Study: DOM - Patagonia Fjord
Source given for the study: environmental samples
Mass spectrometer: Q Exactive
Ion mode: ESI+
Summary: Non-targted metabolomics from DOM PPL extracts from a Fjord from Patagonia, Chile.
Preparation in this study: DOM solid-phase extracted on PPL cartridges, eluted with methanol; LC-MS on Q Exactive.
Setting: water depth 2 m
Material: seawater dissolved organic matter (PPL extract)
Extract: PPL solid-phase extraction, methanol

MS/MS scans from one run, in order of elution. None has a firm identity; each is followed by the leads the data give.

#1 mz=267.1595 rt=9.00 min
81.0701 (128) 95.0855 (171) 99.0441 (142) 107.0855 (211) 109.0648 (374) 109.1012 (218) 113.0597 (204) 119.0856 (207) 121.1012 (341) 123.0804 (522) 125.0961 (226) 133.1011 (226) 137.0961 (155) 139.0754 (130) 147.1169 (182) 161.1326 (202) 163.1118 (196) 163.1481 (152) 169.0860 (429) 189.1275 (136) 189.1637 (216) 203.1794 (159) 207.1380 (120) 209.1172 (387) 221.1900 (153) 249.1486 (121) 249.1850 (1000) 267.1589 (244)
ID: Assigned ions: 209.1172 C12H17O3+, 169.0860 C9H13O3+. The ion is C15H23O4+. (p = 1.00)

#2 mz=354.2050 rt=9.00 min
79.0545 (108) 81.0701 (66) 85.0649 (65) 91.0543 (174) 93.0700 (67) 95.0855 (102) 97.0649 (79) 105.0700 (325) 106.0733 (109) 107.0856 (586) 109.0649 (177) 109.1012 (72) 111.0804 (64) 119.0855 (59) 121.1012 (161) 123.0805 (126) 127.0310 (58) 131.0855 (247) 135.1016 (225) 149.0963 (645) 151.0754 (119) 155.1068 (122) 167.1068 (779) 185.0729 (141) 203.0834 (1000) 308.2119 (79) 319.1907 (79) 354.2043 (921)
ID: Low-mass fragments fit 167.1068 C10H15O2+, 149.0963 C10H13O+, 107.0856 C8H11+.

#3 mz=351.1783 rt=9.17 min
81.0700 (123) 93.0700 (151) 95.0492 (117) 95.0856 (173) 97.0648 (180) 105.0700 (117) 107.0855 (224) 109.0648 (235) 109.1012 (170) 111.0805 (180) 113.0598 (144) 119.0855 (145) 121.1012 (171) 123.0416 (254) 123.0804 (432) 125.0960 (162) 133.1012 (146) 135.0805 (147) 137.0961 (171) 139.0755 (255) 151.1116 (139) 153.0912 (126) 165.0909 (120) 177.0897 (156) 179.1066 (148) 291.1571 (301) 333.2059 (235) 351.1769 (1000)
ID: Fragments: 291.1571 C15H24NaO4+, 139.0755 C8H11O2+. Best ion formula, uncertain: C17H28NaO6+. (p = 0.60)

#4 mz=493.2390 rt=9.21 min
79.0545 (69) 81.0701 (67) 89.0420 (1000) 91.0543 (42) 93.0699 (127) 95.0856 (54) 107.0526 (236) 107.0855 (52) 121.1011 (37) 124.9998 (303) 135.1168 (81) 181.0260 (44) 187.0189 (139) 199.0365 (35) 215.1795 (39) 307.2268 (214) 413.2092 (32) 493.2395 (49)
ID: Low-mass fragments fit 135.1168 C10H15+, 93.0699 C7H9+, 79.0545 C6H7+.

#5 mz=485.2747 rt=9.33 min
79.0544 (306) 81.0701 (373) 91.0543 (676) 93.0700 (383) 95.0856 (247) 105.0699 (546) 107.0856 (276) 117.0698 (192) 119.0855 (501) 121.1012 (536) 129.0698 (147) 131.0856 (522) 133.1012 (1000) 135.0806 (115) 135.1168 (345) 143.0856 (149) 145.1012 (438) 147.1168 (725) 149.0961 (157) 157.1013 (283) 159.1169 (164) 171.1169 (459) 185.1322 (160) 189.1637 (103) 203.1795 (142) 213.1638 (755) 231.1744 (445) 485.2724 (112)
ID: Fragments: 213.1638 C16H21+, 133.1012 C10H13+. A weak lead: MGMG 16:4, C25H40O9, [M+H]+. (p = 0.60)

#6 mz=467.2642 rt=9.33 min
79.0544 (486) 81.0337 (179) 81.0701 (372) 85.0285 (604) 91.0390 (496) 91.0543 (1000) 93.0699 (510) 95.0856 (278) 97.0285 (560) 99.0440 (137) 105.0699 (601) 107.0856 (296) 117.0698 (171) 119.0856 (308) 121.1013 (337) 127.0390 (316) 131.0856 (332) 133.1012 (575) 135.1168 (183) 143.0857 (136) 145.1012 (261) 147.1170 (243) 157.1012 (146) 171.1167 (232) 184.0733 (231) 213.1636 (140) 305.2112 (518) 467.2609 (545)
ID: Losses from the precursor: C6H10O5 to 305.2112. Low-mass fragments fit 105.0699 C8H9+, 91.0543 C7H7+, 85.0285 C4H5O2+.

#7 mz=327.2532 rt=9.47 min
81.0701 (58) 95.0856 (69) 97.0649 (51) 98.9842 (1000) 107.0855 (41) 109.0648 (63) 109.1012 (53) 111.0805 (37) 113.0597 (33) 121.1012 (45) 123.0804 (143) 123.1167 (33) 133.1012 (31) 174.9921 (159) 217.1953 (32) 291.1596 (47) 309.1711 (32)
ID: Fragment formulas: 109.1012 C8H13+, 109.0648 C7H9O+, 95.0856 C7H11+, 81.0701 C6H9+. The ion is C19H35O4+. Some main peaks are unassigned, so the spectrum may be mixed.

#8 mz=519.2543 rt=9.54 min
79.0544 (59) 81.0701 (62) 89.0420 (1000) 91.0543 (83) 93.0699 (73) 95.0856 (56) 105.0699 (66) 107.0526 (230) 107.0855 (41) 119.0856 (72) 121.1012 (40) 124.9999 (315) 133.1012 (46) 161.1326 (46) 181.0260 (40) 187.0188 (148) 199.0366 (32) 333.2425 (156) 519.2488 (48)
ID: Fragment formulas: 333.2425 C21H33O3+, 124.9999 C2H6O4P+, 107.0526 C4H11OS+, 93.0699 C7H9+, 91.0543 C7H7+, 89.0420 C4H9S+. Best ion formula, uncertain: C25H44O7PS+. (p = 0.70)

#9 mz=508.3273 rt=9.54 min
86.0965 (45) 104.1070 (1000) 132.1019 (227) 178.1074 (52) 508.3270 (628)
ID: Main product ions: 178.1074 C7H16NO4+, 132.1019 C6H14NO2+, 104.1070 C5H14NO+. [M+H]+ of C28H45NO7; probably CCC=CCC=CCC=CCC=CCC=CCC(=O)OCC(O)COC(OCC[N+](C)(C)C)C(=O)[O-] or a near isomer. (p = 0.71).
Possible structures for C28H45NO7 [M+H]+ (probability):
- 71% CCC=CCC=CCC=CCC=CCC=CCC(=O)OCC(O)COC(OCC[N+](C)(C)C)C(=O)[O-]
- 29% other

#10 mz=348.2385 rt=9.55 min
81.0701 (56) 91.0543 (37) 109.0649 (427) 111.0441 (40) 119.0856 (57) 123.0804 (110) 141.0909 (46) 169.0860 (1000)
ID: Fragment formulas: 169.0860 C9H13O3+, 109.0649 C7H9O+. Best ion formula, uncertain: C17H34NO6+. (p = 0.84)

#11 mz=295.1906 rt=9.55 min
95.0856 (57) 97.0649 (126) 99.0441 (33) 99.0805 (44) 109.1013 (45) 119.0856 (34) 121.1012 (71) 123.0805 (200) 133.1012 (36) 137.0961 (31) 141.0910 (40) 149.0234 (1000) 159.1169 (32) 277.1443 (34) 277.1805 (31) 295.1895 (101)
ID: The ion is C17H27O4+. This scan alone may not settle the call. (p = 0.97)

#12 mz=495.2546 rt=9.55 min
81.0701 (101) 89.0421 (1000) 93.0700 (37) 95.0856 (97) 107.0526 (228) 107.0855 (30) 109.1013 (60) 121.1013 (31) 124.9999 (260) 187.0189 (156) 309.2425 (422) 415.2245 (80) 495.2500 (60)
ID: Tentative formulas, best first: C28H40NaO4S+ 0.18. Low-mass fragments fit 109.1013 C8H13+, 95.0856 C7H11+, 81.0701 C6H9+.

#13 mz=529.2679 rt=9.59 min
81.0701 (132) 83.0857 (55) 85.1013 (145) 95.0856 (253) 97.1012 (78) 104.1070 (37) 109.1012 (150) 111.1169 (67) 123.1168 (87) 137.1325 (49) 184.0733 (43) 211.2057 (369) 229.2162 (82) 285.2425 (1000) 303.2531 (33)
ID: Fragment formulas: 285.2425 C17H33O3+, 211.2057 C14H27O+, 109.1012 C8H13+, 95.0856 C7H11+. Likely the lipid SQMG 14:0 (C23H44O11S, [M+H]+). (p = 0.83)

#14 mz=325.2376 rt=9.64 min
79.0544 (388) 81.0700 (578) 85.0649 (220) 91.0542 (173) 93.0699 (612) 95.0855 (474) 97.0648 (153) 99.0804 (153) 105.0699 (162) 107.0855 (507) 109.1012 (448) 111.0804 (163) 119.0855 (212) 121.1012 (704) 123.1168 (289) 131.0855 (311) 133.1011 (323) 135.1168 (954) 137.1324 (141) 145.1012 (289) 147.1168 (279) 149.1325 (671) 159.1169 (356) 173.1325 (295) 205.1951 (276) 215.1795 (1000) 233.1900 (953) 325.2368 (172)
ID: Fragments: 215.1795 C16H23+, 135.1168 C10H15+. Likely the lipid MG 16:3 (C19H32O4, [M+H]+). (p = 0.88)

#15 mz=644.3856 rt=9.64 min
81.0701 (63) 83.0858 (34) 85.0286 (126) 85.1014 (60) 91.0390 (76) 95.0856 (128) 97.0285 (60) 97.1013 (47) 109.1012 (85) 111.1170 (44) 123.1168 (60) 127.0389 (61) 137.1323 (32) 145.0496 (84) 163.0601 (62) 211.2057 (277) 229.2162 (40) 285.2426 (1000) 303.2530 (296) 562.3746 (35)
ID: Fragments: 303.2530 C17H35O4+, 285.2426 C17H33O3+, 211.2057 C14H27O+. Best ion formula, uncertain: C29H58NO14+.
